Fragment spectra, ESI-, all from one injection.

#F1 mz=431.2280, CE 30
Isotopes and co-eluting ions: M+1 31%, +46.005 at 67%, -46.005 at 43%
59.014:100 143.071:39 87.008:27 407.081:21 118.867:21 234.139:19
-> Best ion formula, uncertain: C21H35O9-. (p = 0.68). Retention time: 794 s.
Assigned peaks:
143.071 C7H11O3-
87.008 C3H3O3-
59.014 C2H3O2-

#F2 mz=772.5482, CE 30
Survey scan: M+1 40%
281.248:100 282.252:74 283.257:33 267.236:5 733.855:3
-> Best ion formula, uncertain: C42H79NO9P-. (p = 0.56). Retention time: 794 s.
Assigned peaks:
281.248 C18H33O2-

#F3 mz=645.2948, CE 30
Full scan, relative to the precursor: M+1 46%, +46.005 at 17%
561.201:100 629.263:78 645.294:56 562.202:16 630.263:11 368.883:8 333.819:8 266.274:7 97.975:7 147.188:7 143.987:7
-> Formula candidates: C31H49O12S- (score 0.08, explains 44%). Retention time: 794 s.

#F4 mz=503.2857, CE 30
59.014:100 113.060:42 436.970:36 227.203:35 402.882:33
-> Best ion formula, uncertain: C25H43O10-. This ion alone may not settle the call. (p = 0.50) The spectrum may be mixed. Retention time: 794 s.
Assigned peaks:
113.060 C6H9O2-
59.014 C2H3O2-

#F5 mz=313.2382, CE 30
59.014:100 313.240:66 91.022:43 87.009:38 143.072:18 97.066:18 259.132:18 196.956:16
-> Unknown. The spectrum may be mixed. Retention time: 794 s.

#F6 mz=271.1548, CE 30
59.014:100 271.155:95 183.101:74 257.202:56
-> Best ion formula, uncertain: C14H23O5-. The spectrum may be mixed. Retention time: 794 s.

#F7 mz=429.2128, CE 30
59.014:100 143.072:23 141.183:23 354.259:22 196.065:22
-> The ion is C21H33O9-. A better scan would help confirm this. (p = 0.97) The spectrum may be mixed. Retention time: 794 s.
Assigned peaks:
59.014 C2H3O2-

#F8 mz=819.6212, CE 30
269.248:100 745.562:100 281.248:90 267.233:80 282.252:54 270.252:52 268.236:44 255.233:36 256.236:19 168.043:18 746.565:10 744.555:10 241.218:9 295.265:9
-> A weak lead: SM 37:1;O3, C42H85N2O7P, [M+CH3COO]-. (p = 0.56) The spectrum may be mixed. Retention time: 794 s.
Assigned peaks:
744.555 C41H79NO8P- (loss of C3H9NO)
295.265 C19H35O2-
281.248 C18H33O2-
269.248 C17H33O2-
267.233 C17H31O2-
255.233 C16H31O2-
168.043 C4H11NO4P-

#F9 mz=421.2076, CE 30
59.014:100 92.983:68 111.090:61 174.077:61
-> Best ion formula, uncertain: C19H33O10-. A better scan would help confirm this. (p = 0.71) The spectrum may be mixed. Retention time: 794 s.
Assigned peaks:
92.983 CHO5-
59.014 C2H3O2-

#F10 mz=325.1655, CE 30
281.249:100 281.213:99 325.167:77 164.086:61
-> Best ion formula, uncertain: C17H25O6-. This ion alone may not settle the call. The spectrum may be mixed. Retention time: 794 s.

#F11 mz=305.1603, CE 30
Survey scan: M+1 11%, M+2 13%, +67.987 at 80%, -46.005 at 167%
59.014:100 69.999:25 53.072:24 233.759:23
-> The ion is C14H25O7-. A better scan would help confirm this. (p = 0.95). Retention time: 794 s.
Assigned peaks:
59.014 C2H3O2-

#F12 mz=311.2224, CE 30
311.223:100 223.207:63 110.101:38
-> The ion is C18H31O4-. A better scan would help confirm this. (p = 0.97) The spectrum may be mixed. Retention time: 794 s.
Assigned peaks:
311.223 C18H31O4- (precursor)
223.207 C15H27O- (loss of C3H4O3)

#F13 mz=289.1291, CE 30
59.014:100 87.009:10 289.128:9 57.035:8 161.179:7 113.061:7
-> Best ion formula, uncertain: C13H21O7-. (p = 0.77) The spectrum may be mixed. Retention time: 795 s.
Assigned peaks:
289.128 C13H21O7- (precursor)
113.061 C6H9O2-
87.009 C3H3O3-
59.014 C2H3O2-
57.035 C3H5O-

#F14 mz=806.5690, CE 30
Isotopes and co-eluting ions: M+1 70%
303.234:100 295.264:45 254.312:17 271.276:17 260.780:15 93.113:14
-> Best ion formula, uncertain: C46H81NO8P-. (p = 0.56). Retention time: 795 s.
Assigned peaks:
295.264 C19H35O2-

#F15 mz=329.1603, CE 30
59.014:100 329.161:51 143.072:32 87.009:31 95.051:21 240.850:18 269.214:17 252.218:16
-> Best ion formula, uncertain: C16H25O7-. A better scan would help confirm this. (p = 0.90) The spectrum may be mixed. Retention time: 796 s.
Assigned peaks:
329.161 C16H25O7- (precursor)
143.072 C7H11O3-
95.051 C6H7O-
87.009 C3H3O3-
59.014 C2H3O2-

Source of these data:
Organism: Caenorhabditis elegans
MS platform: Thermo Orbitrap ID-X Tribrid
Preparation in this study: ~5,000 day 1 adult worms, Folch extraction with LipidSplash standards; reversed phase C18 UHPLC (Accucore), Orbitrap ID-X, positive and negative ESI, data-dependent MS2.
Time: day 1 adult
Genotype: wild type
Material: whole worms (day 1 adults)
Medium: NGM plates with OP50, 51 mM NaCl
Method: negative mode lipidomics, C18
Study: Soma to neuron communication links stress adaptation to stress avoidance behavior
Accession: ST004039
